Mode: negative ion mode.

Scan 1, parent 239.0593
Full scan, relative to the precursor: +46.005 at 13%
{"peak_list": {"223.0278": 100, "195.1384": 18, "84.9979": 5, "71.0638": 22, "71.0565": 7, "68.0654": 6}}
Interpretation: Candidate ion formulas, none certain: C8H15O6S- 0.16. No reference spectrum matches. RT = 637 s Collision energy 21.5.

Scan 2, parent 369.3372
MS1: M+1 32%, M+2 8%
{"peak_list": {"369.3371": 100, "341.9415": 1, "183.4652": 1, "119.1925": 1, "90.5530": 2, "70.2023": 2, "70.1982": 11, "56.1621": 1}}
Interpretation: Best ion formula, uncertain: C23H45O3-. This scan alone may not settle the call. RT = 656 s Collision energy 21.5.

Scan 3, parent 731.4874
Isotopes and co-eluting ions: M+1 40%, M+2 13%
{"peak_list": {"731.4868": [100, "C39H72O10P- (precursor)"], "570.8666": 4, "380.7984": 4, "279.2328": [50, "C18H31O2-"], "241.2167": [34, "C15H29O2-"], "118.9066": 3, "108.0151": 3, "83.8921": 3, "71.0661": 6, "71.0626": 12, "59.9400": 3}}
Interpretation: C39H72O10P-; most likely C39H73O10P as [M-H]-. No structure assigned. This scan alone may not settle the call. RT = 661 s Collision energy 21.5.

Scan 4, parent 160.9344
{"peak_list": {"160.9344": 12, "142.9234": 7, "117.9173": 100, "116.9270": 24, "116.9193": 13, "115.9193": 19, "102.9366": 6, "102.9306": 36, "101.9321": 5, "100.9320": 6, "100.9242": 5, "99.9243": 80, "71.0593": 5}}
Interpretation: Likely inorganic or metal-containing ion. The spectrum may be mixed. RT = 683 s Collision energy 21.5.

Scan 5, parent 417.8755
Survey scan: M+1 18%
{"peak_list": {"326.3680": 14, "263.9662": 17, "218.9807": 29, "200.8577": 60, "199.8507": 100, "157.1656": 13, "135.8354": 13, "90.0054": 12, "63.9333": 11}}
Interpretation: Likely inorganic or metal-containing ion. RT = 685 s Collision energy 21.5.

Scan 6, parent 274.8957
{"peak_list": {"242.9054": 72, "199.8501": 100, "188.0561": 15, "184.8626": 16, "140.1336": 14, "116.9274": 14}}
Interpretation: Likely inorganic or metal-containing ion. RT = 686 s Collision energy 21.5.

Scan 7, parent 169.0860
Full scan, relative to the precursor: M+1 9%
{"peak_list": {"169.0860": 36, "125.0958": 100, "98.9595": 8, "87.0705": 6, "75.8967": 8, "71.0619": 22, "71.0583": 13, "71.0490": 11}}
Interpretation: Precursor loses CO2 to 125.0958. Formula: undetermined. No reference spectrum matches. RT = 707 s Collision energy 21.5.

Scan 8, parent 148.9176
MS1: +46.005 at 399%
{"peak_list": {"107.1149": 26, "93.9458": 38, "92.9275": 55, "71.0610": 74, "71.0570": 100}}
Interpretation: Likely inorganic or metal-containing ion. RT = 728 s Collision energy 21.5.

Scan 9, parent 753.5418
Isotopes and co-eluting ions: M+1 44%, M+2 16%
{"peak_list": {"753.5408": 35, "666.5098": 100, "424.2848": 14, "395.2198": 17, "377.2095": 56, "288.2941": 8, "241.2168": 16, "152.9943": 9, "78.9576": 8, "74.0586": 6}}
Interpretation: Candidate ion formulas, none certain: C38H78N2O10P- 0.08. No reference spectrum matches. RT = 747 s Collision energy 21.5.

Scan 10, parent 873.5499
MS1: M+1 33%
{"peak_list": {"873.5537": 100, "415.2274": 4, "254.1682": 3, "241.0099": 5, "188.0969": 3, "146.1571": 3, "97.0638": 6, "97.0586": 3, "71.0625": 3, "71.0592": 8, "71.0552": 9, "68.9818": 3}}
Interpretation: Best ion formula, uncertain: C46H82O13P-. RT = 758 s Collision energy 21.5.

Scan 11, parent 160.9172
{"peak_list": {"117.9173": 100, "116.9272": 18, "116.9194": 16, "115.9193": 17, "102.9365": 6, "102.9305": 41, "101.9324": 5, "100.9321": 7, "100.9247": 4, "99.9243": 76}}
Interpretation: Likely inorganic or metal-containing ion. The spectrum may be mixed. RT = 762 s Collision energy 21.5.

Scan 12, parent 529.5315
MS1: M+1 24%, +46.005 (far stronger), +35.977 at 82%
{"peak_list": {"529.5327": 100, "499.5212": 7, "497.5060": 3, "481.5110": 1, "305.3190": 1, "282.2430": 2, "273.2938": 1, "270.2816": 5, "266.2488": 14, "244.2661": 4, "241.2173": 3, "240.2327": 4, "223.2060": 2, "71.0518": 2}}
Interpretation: Precursor loses CH2O to 499.5212, CH4O to 497.5060. Formula: undetermined. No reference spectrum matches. RT = 794 s Collision energy 21.5.

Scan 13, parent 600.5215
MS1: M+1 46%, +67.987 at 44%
{"peak_list": {"554.5143": [100, "C34H68NO4-"], "473.8719": 4, "401.7996": 4, "255.2324": [6, "C16H31O2-"], "189.8987": 4, "176.2065": 4, "71.0621": 5, "71.0588": 17}}
Interpretation: The ion is C35H70NO6-. Likely class: Sphingolipids. This scan alone may not settle the call. RT = 794 s Collision energy 21.5.

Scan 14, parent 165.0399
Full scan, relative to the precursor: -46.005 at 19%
{"peak_list": {"165.0397": [74, "C5H9O6- (precursor)"], "149.0083": [100, "C4H5O6-"], "121.0283": 41, "113.0387": 9, "71.0574": 19, "71.0536": 30, "66.9358": 8}}
Interpretation: Best ion formula, uncertain: C5H9O6-. RT = 815 s Collision energy 21.5.

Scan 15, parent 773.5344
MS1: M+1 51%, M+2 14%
{"peak_list": {"773.5341": [100, "C42H78O10P- (precursor)"], "509.2917": 3, "417.2411": [4, "C21H38O6P-"], "281.2486": [65, "C18H33O2-"], "152.9942": 8, "85.9507": 5}}
Interpretation: Best ion formula, uncertain: C42H78O10P-. RT = 823 s Collision energy 21.5.

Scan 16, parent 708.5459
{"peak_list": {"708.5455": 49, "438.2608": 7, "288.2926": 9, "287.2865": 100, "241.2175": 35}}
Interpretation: Formula: undetermined. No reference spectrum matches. RT = 840 s Collision energy 21.5.

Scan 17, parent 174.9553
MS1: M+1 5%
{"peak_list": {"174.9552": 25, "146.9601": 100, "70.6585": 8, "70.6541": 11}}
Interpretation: Likely inorganic or metal-containing ion. This scan alone may not settle the call. RT = 847 s Collision energy 21.5.

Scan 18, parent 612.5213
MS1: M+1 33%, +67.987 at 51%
{"peak_list": {"566.5156": [100, "C35H68NO4-"], "390.7441": 5, "213.0902": 5, "201.8581": 5, "71.0570": 15, "71.0530": 18}}
Interpretation: Best ion formula, uncertain: C36H70NO6-. RT = 854 s Collision energy 21.5.

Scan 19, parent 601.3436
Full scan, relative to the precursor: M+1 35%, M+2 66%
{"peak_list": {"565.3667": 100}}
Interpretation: Precursor loses HCl to 565.3667. Candidate ion formulas, none certain: C33H55Cl2O5- 0.18. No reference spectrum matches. RT = 875 s Collision energy 21.5.

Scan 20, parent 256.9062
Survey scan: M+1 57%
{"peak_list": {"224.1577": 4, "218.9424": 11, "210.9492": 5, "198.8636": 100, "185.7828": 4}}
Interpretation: Likely inorganic or metal-containing ion. RT = 892 s Collision energy 21.5.

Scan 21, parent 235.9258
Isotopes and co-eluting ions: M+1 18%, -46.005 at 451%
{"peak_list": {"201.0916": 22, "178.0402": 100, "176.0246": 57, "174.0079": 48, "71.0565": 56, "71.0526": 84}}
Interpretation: Likely inorganic or metal-containing ion. This scan alone may not settle the call. RT = 892 s Collision energy 21.5.

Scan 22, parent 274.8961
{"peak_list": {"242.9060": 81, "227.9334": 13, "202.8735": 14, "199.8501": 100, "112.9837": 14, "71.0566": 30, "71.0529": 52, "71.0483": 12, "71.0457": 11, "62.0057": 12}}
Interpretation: Likely inorganic or metal-containing ion. RT = 895 s Collision energy 21.5.

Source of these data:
Species: Solanum lycopersicum
Instrument: Thermo Q Exactive Plus Orbitrap
Strain: Moneymaker
Treatment: control (no waterlogging)
Method: C30 reversed phase, negative mode
Material: roots
Extract: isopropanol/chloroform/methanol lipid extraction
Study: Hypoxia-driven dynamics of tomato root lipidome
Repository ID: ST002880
